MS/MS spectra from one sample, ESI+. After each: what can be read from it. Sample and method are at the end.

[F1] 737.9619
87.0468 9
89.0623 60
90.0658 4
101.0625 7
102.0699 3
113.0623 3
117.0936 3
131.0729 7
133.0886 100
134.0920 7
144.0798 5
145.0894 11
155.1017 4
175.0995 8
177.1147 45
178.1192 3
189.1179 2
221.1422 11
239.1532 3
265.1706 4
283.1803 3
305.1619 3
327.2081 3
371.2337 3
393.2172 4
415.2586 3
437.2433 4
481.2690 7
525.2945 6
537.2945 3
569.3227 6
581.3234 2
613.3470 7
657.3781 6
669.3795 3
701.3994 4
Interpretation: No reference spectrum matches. No formula scored well. Fragments with one fitting formula: 101.0625 C5H9O2+, 89.0623 C4H9O2+. Often a marker: 89.0623 (polyethylene glycol unit); isomers are possible. RT = 250 s

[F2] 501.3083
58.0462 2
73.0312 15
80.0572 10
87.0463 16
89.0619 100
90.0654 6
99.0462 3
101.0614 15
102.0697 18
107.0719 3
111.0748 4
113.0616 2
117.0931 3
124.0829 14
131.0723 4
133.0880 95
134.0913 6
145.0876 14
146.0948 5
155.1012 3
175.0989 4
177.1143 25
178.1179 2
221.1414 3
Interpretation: Best ion formula, uncertain: C22H41N6O7+. The call may need more than this one scan. (p = 0.61). RT = 250 s.
Peak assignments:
146.0948 C5H12N3O2+
145.0876 C7H13O3+
131.0723 C6H11O3+
101.0614 C5H9O2+
89.0619 C4H9O2+
87.0463 C4H7O2+

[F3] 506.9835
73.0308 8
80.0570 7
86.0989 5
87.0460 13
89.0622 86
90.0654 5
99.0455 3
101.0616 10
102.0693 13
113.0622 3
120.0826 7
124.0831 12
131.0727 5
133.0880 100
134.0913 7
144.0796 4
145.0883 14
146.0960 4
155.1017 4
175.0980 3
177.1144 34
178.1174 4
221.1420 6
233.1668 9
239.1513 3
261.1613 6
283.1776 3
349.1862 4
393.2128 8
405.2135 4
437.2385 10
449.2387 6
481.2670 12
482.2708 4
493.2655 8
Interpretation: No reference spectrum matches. No formula scored well. Fragments with one fitting formula: 89.0622 C4H9O2+, 87.0460 C4H7O2+, 73.0308 C3H5O2+. Often a marker: 89.0622 (polyethylene glycol unit); isomers are possible. RT = 251 s

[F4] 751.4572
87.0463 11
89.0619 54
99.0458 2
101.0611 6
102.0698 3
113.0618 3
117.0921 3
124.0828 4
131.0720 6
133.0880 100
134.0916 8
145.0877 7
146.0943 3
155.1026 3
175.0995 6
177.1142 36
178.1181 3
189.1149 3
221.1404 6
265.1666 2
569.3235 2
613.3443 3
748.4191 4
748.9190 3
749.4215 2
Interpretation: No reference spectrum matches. No formula scored well. Fragments with one fitting formula: 89.0619 C4H9O2+, 87.0463 C4H7O2+. Often a marker: 89.0619 (polyethylene glycol unit); isomers are possible. RT = 251 s

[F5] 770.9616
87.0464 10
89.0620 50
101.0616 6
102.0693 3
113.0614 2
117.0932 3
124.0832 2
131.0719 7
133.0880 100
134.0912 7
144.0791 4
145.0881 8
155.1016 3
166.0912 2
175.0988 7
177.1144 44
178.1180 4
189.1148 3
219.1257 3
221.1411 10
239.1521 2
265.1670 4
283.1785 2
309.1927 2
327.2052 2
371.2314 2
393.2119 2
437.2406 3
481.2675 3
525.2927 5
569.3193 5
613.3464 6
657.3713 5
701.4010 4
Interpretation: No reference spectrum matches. No formula scored well. Fragments with one fitting formula: 89.0620 C4H9O2+, 87.0464 C4H7O2+. Often a marker: 89.0620 (polyethylene glycol unit); isomers are possible. RT = 251 s

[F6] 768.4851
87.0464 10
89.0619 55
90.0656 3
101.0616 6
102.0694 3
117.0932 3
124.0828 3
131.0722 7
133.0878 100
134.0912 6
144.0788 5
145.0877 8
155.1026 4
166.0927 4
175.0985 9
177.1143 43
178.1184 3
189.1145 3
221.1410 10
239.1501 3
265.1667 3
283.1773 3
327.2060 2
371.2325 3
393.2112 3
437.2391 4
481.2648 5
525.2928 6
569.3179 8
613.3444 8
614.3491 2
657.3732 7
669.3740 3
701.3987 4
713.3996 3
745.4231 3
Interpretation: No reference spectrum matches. No formula scored well. Fragments with one fitting formula: 89.0619 C4H9O2+, 87.0464 C4H7O2+. Often a marker: 89.0619 (polyethylene glycol unit); isomers are possible. RT = 251 s

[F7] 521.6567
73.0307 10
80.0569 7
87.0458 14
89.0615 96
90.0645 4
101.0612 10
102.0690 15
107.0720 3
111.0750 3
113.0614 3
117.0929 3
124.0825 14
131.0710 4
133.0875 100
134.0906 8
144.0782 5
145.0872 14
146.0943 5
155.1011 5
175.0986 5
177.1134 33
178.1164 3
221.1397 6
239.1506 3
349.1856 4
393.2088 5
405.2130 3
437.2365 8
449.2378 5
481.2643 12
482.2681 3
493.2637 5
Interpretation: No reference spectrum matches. No formula scored well. Fragments with one fitting formula: 89.0615 C4H9O2+, 87.0458 C4H7O2+, 73.0307 C3H5O2+. Often a marker: 89.0615 (polyethylene glycol unit); isomers are possible. RT = 252 s

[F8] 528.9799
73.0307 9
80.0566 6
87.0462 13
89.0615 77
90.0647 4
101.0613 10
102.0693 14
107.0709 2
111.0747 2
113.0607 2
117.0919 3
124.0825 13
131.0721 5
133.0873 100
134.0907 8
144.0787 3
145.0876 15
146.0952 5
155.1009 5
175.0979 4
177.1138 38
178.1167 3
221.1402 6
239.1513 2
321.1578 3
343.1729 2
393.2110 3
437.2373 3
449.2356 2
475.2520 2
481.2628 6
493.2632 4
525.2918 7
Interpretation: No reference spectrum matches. No formula scored well. Fragments with one fitting formula: 89.0615 C4H9O2+, 87.0462 C4H7O2+, 73.0307 C3H5O2+. Often a marker: 89.0615 (polyethylene glycol unit); isomers are possible. RT = 252 s

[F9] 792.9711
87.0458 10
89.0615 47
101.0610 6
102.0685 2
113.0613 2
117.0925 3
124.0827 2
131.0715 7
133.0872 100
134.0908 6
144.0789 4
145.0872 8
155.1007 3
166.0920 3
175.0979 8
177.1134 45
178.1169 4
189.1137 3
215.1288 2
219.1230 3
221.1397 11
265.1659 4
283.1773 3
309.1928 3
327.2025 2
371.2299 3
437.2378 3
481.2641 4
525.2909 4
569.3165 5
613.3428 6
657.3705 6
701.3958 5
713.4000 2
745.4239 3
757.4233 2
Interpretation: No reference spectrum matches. No formula scored well. Fragments with one fitting formula: 89.0615 C4H9O2+, 87.0458 C4H7O2+. Often a marker: 89.0615 (polyethylene glycol unit); isomers are possible. RT = 252 s

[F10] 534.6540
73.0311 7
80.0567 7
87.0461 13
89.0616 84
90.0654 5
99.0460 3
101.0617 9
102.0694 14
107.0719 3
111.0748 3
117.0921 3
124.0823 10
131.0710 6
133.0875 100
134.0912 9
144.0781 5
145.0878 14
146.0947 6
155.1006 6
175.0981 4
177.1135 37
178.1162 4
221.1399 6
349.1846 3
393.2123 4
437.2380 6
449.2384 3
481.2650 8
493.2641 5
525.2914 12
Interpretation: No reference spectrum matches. No formula scored well. Fragments with one fitting formula: 89.0616 C4H9O2+, 87.0461 C4H7O2+. Often a marker: 89.0616 (polyethylene glycol unit); isomers are possible. RT = 253 s

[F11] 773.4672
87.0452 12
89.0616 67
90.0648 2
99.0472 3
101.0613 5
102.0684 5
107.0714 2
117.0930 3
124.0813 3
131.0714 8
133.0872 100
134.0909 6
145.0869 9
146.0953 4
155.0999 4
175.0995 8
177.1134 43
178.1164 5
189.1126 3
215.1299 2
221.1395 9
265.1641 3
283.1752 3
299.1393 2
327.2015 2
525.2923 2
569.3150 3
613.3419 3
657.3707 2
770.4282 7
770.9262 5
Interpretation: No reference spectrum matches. No formula scored well. Fragments with one fitting formula: 89.0616 C4H9O2+, 87.0452 C4H7O2+. Often a marker: 89.0616 (polyethylene glycol unit); isomers are possible. RT = 253 s

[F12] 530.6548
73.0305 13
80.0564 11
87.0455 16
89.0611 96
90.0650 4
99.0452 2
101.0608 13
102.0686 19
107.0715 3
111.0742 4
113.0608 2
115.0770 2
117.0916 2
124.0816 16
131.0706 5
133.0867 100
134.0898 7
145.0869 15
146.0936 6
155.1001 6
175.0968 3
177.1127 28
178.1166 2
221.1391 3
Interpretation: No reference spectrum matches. No formula scored well. Fragments with one fitting formula: 89.0611 C4H9O2+, 87.0455 C4H7O2+, 73.0305 C3H5O2+. Often a marker: 89.0611 (polyethylene glycol unit); isomers are possible. RT = 253 s

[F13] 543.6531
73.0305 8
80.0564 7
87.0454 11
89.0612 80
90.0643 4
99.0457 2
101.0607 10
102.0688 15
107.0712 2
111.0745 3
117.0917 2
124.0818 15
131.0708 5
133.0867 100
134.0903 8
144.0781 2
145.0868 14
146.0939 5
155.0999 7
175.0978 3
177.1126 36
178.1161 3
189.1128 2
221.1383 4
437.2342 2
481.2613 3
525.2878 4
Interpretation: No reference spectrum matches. No formula scored well. Fragments with one fitting formula: 89.0612 C4H9O2+, 87.0454 C4H7O2+, 73.0305 C3H5O2+. Often a marker: 89.0612 (polyethylene glycol unit); isomers are possible. RT = 254 s

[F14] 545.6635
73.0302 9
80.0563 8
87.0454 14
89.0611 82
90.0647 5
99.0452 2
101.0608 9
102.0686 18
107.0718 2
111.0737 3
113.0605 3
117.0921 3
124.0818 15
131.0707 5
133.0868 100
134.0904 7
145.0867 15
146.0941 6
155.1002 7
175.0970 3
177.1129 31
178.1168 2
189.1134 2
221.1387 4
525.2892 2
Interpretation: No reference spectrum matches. No formula scored well. Fragments with one fitting formula: 89.0611 C4H9O2+, 87.0454 C4H7O2+, 73.0302 C3H5O2+. Often a marker: 89.0611 (polyethylene glycol unit); isomers are possible. RT = 254 s

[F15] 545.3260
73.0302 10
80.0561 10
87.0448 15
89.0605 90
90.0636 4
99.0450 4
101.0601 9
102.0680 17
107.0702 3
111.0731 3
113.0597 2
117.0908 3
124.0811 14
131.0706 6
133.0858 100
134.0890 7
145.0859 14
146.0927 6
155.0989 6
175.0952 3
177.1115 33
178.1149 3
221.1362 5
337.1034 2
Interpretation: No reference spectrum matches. No formula scored well. Fragments with one fitting formula: 89.0605 C4H9O2+, 87.0448 C4H7O2+, 73.0302 C3H5O2+. Often a marker: 89.0605 (polyethylene glycol unit); isomers are possible. RT = 255 s

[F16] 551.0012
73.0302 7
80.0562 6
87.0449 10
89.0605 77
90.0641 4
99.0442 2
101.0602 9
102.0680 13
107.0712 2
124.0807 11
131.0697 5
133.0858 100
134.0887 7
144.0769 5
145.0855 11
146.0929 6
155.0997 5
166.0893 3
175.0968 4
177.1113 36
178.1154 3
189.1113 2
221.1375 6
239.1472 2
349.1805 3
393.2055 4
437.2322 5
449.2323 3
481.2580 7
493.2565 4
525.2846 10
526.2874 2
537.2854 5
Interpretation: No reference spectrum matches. No formula scored well. Fragments with one fitting formula: 89.0605 C4H9O2+, 87.0449 C4H7O2+, 73.0302 C3H5O2+. Often a marker: 89.0605 (polyethylene glycol unit); isomers are possible. RT = 255 s

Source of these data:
Source: Homo sapiens
MS platform: maXis
Preparation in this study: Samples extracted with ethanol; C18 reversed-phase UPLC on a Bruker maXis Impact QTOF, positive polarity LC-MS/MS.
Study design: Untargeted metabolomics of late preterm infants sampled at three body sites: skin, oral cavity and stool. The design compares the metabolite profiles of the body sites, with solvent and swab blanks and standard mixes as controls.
Clinical group: healthy late preterm infant
Material: feces
Method: C18 RP-UPLC maXis Impact positive mode
